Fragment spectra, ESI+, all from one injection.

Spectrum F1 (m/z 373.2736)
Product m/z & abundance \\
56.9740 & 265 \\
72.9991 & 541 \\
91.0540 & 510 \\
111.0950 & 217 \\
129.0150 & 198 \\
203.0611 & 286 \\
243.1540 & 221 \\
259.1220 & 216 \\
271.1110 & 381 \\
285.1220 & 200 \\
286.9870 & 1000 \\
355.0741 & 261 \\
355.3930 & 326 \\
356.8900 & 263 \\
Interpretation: Unknown. Retention 1057 s.

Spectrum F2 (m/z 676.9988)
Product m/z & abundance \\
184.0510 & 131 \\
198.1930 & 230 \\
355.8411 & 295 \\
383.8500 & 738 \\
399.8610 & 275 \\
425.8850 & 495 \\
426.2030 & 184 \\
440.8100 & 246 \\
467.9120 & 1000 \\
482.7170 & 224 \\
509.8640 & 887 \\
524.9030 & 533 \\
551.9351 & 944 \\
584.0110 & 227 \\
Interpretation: Reads as inorganic or metal-containing ion. Retention 1055 s.

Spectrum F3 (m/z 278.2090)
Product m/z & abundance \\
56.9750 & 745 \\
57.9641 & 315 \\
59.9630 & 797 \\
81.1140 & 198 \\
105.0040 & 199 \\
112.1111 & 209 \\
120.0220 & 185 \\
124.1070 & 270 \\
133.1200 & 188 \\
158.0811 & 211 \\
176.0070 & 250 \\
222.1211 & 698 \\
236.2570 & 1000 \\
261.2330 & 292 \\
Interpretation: Not annotated. Retention 1056 s.

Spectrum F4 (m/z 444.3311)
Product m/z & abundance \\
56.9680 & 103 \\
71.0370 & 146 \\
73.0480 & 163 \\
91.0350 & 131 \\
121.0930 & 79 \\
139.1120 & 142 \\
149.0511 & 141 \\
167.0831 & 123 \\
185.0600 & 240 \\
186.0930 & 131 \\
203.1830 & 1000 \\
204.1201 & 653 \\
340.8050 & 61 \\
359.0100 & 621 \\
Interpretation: Ion formula C24H46NO6+; adduct and structure open. A better scan would help confirm this. Much of the strong signal is not assigned to this ion. Retention 1060 s.

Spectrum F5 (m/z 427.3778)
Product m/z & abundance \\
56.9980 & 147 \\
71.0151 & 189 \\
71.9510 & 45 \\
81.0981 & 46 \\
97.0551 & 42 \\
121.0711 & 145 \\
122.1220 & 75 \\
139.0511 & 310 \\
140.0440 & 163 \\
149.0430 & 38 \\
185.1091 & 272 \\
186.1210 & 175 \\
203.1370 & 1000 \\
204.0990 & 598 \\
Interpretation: Tentative composition C26H51O4+. A better scan would help confirm this. Much of the strong signal is not assigned to this ion. Retention 1061 s.

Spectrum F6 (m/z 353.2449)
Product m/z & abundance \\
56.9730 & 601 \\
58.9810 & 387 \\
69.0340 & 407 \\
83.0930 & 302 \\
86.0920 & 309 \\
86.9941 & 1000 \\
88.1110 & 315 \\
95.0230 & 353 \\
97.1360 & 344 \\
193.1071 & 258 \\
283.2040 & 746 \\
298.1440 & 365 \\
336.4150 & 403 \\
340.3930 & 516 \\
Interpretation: Tentative composition C22H34NaO2+. Another ion of the same compound would help confirm this. Much of the strong signal is not assigned to this ion. Retention 1062 s.

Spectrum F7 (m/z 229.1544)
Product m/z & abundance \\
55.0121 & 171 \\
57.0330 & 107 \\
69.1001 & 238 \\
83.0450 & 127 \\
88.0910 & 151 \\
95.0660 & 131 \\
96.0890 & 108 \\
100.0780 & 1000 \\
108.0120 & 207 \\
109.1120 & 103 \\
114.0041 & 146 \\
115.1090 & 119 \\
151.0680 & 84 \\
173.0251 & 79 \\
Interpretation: No confident match or formula. Retention 1051 s.

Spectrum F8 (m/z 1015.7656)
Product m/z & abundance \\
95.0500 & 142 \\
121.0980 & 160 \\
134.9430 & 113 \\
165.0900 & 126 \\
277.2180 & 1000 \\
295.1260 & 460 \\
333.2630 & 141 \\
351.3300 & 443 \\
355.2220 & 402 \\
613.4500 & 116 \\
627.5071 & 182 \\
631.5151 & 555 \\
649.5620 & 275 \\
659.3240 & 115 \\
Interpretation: Unknown. Retention 1049 s.

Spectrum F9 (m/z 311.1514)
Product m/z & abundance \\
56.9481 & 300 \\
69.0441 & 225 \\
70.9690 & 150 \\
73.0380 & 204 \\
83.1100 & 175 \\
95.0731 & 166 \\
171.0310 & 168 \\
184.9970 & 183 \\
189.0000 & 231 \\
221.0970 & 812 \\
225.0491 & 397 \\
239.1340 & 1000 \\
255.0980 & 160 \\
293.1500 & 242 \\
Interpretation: Unassigned. Retention 1048 s.

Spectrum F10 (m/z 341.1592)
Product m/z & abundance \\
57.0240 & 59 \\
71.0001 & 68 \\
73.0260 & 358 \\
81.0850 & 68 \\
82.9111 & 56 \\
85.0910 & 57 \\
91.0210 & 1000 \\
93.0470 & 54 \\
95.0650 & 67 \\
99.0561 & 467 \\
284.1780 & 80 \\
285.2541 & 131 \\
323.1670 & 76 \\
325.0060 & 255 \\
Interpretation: Tentative composition C17H25O7+. Another ion of the same compound would help confirm this. Much of the strong signal is not assigned to this ion. Retention 1059 s.

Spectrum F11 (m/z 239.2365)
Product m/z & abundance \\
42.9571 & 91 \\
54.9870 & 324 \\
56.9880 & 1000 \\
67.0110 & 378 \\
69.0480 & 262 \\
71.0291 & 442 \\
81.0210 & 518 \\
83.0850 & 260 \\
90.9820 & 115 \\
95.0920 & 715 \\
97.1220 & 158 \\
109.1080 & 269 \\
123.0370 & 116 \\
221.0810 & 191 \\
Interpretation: Tentative composition C16H31O+. A better scan would help confirm this. Much of the strong signal is not assigned to this ion. Retention 1055 s.

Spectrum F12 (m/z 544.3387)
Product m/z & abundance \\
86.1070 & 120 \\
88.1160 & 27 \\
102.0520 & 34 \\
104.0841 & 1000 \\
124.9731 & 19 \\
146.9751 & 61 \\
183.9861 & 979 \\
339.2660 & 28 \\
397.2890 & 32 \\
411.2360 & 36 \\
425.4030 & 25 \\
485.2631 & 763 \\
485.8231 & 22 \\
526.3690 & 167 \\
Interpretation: Tentative composition C28H51NO7P+. A better scan would help confirm this. Retention 1045 s.

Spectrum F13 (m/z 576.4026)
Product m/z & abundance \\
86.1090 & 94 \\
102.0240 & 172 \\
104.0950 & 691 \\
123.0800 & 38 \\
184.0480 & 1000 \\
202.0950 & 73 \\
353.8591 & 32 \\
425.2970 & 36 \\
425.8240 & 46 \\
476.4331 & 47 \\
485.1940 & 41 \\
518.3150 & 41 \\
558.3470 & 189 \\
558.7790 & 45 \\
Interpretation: Tentative composition C30H59NO7P+. Retention 1052 s.

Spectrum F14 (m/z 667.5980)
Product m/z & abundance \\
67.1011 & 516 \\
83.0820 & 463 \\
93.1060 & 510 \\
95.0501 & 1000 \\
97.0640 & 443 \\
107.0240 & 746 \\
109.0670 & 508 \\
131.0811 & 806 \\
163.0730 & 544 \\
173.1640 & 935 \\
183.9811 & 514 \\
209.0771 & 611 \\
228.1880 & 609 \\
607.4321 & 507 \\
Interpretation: Unknown. Retention 1045 s.

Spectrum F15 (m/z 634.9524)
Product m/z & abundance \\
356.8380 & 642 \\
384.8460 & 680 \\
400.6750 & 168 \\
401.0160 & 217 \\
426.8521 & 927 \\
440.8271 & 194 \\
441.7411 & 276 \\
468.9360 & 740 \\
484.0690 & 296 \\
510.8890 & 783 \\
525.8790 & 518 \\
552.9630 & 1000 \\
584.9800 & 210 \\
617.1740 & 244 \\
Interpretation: Reads as inorganic or metal-containing ion. Retention 1057 s.

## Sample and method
Sample origin: Homo sapiens
Acquired on: Orbitrap Eclipse
Sample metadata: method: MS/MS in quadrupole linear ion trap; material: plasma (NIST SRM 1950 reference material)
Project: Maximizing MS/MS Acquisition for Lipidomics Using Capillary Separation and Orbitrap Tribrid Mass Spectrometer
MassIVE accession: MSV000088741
